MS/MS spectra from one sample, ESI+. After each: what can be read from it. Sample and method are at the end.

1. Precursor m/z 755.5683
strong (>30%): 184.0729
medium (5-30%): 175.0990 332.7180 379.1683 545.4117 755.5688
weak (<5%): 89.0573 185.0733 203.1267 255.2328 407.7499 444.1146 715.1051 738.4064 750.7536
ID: A weak lead: SM 37:4;O3, C42H79N2O7P, [M+H]+. Confidence 0.53. Elutes at 14.7 min.

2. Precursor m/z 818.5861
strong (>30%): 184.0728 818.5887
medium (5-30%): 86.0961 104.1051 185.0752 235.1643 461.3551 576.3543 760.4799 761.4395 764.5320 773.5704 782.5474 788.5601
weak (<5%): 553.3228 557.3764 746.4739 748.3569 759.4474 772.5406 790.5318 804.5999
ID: A weak lead: PC 36:2;O2, C44H84NO10P, [M+H]+. This scan alone may not settle the call. Confidence 0.63. Elutes at 14.3 min.
Peak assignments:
m/z 86.0961 C5H12N+
m/z 773.5704 C43H82O9P+ loss of CH3NO
m/z 788.5601 C43H81O10P+•
m/z 818.5887 C44H85NO10P+ precursor

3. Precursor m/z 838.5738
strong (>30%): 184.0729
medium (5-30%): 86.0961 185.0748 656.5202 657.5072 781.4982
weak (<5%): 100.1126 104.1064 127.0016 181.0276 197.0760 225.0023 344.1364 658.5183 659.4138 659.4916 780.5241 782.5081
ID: Tentative composition C50H81NO7P+. Another ion of the same compound would help confirm this. Confidence 0.71. Elutes at 14.3 min.
Peak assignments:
m/z 86.0961 C5H12N+
m/z 104.1064 C5H14NO+
m/z 656.5202 C48H66N+

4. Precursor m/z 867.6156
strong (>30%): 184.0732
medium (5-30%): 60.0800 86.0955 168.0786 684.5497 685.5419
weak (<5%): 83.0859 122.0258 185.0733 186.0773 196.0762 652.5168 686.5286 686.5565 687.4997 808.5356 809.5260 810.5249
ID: By mass alone: 86.0955 C5H12N+, 60.0800 C3H10N+. Elutes at 14.5 min.

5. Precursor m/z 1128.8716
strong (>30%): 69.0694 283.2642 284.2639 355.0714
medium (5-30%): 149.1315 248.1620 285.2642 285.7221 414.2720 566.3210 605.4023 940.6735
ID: By mass alone: 149.1315 C11H17+, 69.0694 C5H9+. Elutes at 13.3 min.

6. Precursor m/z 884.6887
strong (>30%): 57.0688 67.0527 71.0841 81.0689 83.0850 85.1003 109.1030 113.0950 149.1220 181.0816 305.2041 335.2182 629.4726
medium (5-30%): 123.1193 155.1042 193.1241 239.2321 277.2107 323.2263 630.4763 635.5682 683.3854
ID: By mass alone: 85.1003 C6H13+, 83.0850 C6H11+, 81.0689 C6H9+. Elutes at 13.3 min.

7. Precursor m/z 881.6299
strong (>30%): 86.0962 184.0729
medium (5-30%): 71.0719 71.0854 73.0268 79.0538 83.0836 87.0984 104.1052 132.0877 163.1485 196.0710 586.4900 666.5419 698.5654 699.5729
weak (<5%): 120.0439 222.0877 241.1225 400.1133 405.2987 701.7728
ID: By mass alone: 163.1485 C12H19+, 86.0962 C5H12N+, 79.0538 C6H7+, 71.0854 C5H11+. Elutes at 14.5 min.

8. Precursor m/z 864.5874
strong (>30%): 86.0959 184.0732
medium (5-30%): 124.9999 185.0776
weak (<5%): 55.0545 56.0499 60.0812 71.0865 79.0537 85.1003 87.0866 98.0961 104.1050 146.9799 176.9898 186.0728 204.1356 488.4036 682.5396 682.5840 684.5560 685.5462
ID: Tentative composition C45H89KNNaO8P+. Another ion of the same compound would help confirm this. Confidence 0.57. Elutes at 14.3 min.
Peak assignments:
m/z 56.0499 C3H6N+
m/z 86.0959 C5H12N+
m/z 204.1356 C11H19NNaO+

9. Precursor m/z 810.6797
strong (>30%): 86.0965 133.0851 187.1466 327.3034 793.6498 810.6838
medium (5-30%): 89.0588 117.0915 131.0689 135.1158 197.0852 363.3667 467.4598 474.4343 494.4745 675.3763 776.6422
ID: Losses from the precursor: NH3 to 793.6498. By mass alone: 135.1158 C10H15+, 117.0915 C6H13O2+, 89.0588 C4H9O2+, 86.0965 C5H12N+. Possible markers: 89.0588 (polyethylene glycol unit), 86.0965 (leucine or isoleucine immonium). Elutes at 12.7 min.

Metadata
Organism: Tunicata
MS platform: 6545 Q-TOF LC/MS
Preparation in this study: Tunicate extracts, some SPE fractions, analysed on an Agilent 6545 Q-TOF LC/MS.
Method: Agilent 6545 Q-TOF LC/MS
Material: tunicate
Study: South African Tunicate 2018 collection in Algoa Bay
